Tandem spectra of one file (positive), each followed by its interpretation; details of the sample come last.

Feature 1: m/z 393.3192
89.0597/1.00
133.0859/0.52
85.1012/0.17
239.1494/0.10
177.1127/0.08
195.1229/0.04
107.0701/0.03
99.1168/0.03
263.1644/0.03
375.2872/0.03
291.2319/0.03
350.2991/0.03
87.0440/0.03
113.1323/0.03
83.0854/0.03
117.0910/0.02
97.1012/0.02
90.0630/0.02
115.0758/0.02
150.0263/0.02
Peaks explained: 239.1494 C10H23O6+, 195.1229 C8H19O5+, 85.1012 C6H13+. Tentatively 2-[2-[2-[2-(2-undecoxyethoxy)ethoxy]ethoxy]ethoxy]ethanol, CCCCCCCCCCCOCCOCCOCCOCCOCCO or a related isomer (C21H44O6, [M+H]+). Likely class: Organooxygen compounds. Retention time: 382 s.
Possible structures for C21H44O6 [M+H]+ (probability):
- 2-[2-[2-[2-(2-undecoxyethoxy)ethoxy]ethoxy]ethoxy]ethanol, CCCCCCCCCCCOCCOCCOCCOCCOCCO, p=0.51
- CCCCCCCCC(C)COCCOCCOCCOCCOCCO, p=0.04
- CCCCCCCC(C)CCOCCOCCOCCOCCOCCO, p=0.03
- CCCCCCC(C)CCCOCCOCCOCCOCCOCCO, p=0.03
- something else, p=0.39

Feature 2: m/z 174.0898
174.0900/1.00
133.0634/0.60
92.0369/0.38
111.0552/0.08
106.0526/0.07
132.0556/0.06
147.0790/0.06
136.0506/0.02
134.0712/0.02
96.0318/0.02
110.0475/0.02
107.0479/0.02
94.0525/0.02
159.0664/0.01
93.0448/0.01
Precursor loses HCN to 147.0790. By mass alone: 132.0556 C7H6N3+. Retention time: 381 s.

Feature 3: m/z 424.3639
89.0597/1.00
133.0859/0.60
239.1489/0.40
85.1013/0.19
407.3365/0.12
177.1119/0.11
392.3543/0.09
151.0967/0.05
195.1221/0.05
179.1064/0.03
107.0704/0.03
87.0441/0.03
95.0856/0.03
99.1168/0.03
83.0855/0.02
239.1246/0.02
Assigned ions: 239.1489 C10H23O6+, 85.1013 C6H13+. Likely Laureth-5, CCCCCCCCCCCCOCCOCCOCCOCCOCCO or a close isomer (C22H46O6, [M+NH4]+). Likely class: Organooxygen compounds. Retention time: 376 s.
Possible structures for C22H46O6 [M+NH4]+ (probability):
- Laureth-5, CCCCCCCCCCCCOCCOCCOCCOCCOCCO, p=0.81
- something else, p=0.19

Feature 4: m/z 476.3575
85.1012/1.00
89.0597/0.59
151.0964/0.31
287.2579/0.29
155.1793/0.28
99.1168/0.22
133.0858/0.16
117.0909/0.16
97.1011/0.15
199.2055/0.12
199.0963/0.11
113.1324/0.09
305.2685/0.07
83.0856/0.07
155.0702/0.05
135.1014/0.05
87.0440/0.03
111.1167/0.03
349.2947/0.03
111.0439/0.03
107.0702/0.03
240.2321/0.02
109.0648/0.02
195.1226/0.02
Fragments: 287.2579 C17H35O3+, 151.0964 C6H15O4+, 85.1012 C6H13+. C25H50NO7+; most likely C25H46O7 as [M+NH4]+. No structure assigned. Retention time: 383 s.

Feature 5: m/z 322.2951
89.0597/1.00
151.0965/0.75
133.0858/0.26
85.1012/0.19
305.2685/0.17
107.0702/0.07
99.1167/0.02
Main product ions: 151.0965 C6H15O4+, 85.1012 C6H13+. Tentatively 2-[2-(2-undecoxyethoxy)ethoxy]ethanol, CCCCCCCCCCCOCCOCCOCCO or a related isomer (C17H36O4, [M+NH4]+). Likely class: Organooxygen compounds. Retention time: 386 s.
Possible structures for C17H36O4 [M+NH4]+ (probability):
- 2-[2-(2-undecoxyethoxy)ethoxy]ethanol, CCCCCCCCCCCOCCOCCOCCO, p=0.69
- 2-[2-[2-(9-methyldecoxy)ethoxy]ethoxy]ethanol, CC(C)CCCCCCCCOCCOCCOCCO, p=0.07
- something else, p=0.24

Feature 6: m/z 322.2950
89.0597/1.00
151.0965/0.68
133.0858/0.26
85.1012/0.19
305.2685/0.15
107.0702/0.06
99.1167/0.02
Fragments: 305.2685 C17H37O4+, 151.0965 C6H15O4+, 107.0702 C4H11O3+, 85.1012 C6H13+. Tentatively 2-[2-(2-undecoxyethoxy)ethoxy]ethanol, CCCCCCCCCCCOCCOCCOCCO or a related isomer (C17H36O4, [M+NH4]+). Likely class: Organooxygen compounds. Retention time: 379 s.
Possible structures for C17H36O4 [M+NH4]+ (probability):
- 2-[2-(2-undecoxyethoxy)ethoxy]ethanol, CCCCCCCCCCCOCCOCCOCCO, p=0.69
- 2-[2-[2-(9-methyldecoxy)ethoxy]ethoxy]ethanol, CC(C)CCCCCCCCOCCOCCOCCO, p=0.07
- something else, p=0.24

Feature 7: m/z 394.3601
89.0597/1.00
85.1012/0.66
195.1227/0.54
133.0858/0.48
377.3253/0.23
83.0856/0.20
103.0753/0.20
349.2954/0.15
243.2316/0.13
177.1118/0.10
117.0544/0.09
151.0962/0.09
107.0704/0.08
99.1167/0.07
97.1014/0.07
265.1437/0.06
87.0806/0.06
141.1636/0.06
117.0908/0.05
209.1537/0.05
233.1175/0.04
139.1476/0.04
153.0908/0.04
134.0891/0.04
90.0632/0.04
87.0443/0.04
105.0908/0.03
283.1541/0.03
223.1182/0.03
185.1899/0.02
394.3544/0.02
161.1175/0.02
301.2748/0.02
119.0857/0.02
By mass alone: 133.0858 C6H13O3+, 89.0597 C4H9O2+, 85.1012 C6H13+. Commonly read as 133.0858 (polyethylene glycol unit), 89.0597 (polyethylene glycol unit), though other structures fit. Retention time: 381 s.

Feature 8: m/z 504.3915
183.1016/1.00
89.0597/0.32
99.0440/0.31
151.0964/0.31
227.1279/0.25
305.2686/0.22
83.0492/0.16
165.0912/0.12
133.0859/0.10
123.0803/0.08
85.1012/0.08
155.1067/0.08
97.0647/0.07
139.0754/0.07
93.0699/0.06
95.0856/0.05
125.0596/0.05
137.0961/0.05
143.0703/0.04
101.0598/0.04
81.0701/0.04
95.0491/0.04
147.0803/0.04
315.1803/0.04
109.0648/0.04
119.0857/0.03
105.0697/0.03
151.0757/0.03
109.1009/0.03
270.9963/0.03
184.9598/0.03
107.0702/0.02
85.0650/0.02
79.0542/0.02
Best ion formula, uncertain: C27H54NO7+. This ion alone may not settle the call. Retention time: 387 s.

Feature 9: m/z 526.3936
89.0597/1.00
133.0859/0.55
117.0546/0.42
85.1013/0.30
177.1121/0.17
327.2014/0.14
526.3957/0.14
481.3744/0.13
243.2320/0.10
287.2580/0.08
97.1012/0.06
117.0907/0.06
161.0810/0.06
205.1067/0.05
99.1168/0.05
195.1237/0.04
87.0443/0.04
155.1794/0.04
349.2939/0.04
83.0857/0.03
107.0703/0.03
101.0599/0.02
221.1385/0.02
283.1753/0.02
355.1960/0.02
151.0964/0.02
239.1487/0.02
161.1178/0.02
Peaks explained: 133.0859 C6H13O3+, 117.0546 C5H9O3+, 89.0597 C4H9O2+. C26H56NO9+; most likely C26H52O9 as [M+NH4]+. No structure assigned. Retention time: 376 s.
Possible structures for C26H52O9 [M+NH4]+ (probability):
- CCCCCCCCCCCOCCOCCOCCOCCOCCOCCOCCOC=O (in silico), p=0.14
- something else, p=0.86

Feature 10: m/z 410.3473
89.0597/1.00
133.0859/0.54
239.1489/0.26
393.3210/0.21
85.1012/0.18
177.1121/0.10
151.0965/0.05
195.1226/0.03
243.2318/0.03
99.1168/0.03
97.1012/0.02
Tentatively 2-[2-[2-[2-(2-undecoxyethoxy)ethoxy]ethoxy]ethoxy]ethanol, CCCCCCCCCCCOCCOCCOCCOCCOCCO or a related isomer (C21H44O6, [M+NH4]+). Likely class: Organooxygen compounds. Retention time: 376 s.
Possible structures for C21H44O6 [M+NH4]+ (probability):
- 2-[2-[2-[2-(2-undecoxyethoxy)ethoxy]ethoxy]ethoxy]ethanol, CCCCCCCCCCCOCCOCCOCCOCCOCCO, p=0.66
- CC(C)CCCCCCCCOCCOCCOCCOCCOCCO, p=0.05
- something else, p=0.29

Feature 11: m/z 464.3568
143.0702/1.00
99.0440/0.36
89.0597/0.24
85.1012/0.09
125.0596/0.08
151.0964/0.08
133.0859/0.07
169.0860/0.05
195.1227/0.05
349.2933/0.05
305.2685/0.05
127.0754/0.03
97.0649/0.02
Ranked ion formulas (unconfirmed): C24H50NO7+ (score 0.54, explains 95%). If right, neutral C24H46O7, [M+NH4]+. Assuming C24H50NO7+: main product ions: 143.0702 C7H11O3+, 125.0596 C7H9O2+, 99.0440 C5H7O2+, 85.1012 C6H13+. Retention time: 377 s.

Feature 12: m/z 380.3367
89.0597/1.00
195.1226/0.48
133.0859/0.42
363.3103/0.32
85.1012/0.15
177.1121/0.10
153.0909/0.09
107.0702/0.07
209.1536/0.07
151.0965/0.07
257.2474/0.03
Main product ions: 363.3103 C20H43O5+, 195.1226 C8H19O5+. Likely 3,6,9,12-Tetraoxatetracosan-1-ol, CCCCCCCCCCCCOCCOCCOCCOCCO or a close isomer (C20H42O5, [M+NH4]+). Likely class: Organooxygen compounds. Retention time: 379 s.
Possible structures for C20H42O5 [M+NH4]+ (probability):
- 3,6,9,12-Tetraoxatetracosan-1-ol, CCCCCCCCCCCCOCCOCCOCCOCCO, p=0.83
- 2-[2-[2-[2-(3-methylundecoxy)ethoxy]ethoxy]ethoxy]ethanol, CCCCCCCCC(C)CCOCCOCCOCCOCCO, p=0.06
- something else, p=0.11

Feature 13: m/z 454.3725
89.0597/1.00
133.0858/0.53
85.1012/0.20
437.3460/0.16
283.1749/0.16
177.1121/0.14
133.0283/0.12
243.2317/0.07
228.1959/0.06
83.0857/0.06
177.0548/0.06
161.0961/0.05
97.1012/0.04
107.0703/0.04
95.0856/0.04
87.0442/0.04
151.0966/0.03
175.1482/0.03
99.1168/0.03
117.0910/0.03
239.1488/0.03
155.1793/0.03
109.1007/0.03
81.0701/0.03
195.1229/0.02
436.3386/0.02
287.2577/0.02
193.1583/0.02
Assigned ions: 133.0858 C6H13O3+, 89.0597 C4H9O2+, 85.1012 C6H13+. Tentatively CCCCCCCCCCCOCCOCCOCCOCCOCCOCCO or a related isomer (C23H48O7, [M+NH4]+). Likely class: Organooxygen compounds. Retention time: 386 s.
Possible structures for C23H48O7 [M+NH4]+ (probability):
- CCCCCCCCCCCOCCOCCOCCOCCOCCOCCO, p=0.65
- something else, p=0.35

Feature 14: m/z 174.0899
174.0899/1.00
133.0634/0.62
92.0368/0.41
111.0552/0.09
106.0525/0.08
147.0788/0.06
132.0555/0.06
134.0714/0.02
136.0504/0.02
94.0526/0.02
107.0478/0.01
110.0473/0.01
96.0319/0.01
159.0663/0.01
Precursor loses HCN to 147.0788. By mass alone: 132.0555 C7H6N3+. Retention time: 386 s.

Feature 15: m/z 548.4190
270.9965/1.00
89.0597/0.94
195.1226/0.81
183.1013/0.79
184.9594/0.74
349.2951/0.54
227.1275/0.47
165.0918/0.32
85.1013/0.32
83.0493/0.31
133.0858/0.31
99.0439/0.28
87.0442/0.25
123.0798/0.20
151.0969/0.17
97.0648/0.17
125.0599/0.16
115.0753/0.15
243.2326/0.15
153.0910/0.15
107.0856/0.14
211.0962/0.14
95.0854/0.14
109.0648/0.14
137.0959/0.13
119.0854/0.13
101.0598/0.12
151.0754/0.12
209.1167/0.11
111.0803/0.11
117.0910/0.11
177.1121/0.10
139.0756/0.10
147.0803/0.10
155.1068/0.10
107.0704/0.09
Fragment formulas: 349.2951 C19H41O5+, 195.1226 C8H19O5+, 183.1013 C10H15O3+. Best ion formula, uncertain: C29H58NO8+. Retention time: 385 s.

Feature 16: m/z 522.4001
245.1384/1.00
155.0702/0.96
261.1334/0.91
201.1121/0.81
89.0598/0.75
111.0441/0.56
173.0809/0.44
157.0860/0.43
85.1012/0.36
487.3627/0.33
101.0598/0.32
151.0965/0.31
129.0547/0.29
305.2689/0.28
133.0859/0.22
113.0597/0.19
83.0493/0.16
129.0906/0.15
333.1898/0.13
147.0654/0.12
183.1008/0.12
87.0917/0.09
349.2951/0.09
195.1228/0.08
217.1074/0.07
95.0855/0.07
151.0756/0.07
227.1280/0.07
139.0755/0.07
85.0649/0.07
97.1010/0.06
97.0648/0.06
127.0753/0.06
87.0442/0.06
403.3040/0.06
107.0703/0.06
Fragments: 261.1334 C12H21O6+, 245.1384 C12H21O5+, 201.1121 C10H17O4+, 173.0809 C8H13O4+, 155.0702 C8H11O3+, 111.0441 C6H7O2+. C27H56NO8+; most likely C27H52O8 as [M+NH4]+. No structure assigned. Retention time: 380 s.
Possible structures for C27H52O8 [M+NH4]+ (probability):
- CCCCCCCCCCCCCOCCOCCOCCOCCOC(=O)CCCCC(=O)O, p=0.15
- something else, p=0.85

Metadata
Source given for the study: environmental samples
Acquired on: Q Exactive
Preparation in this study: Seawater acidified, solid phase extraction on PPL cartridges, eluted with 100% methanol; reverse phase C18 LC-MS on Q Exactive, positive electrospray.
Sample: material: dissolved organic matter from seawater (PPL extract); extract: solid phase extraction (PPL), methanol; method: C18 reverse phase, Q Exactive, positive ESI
Data set: Lab ETNP 2017 and 2018
Keywords: DOM, marine metabolomes
